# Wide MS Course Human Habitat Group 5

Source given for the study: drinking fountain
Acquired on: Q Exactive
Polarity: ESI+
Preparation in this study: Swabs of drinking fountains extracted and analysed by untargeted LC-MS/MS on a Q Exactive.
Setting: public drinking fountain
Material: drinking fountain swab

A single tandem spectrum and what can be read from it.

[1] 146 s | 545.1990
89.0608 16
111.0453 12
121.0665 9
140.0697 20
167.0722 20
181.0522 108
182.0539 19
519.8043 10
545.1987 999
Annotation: Best ion formula, uncertain: C26H34NaO11+. A better scan would help confirm this.
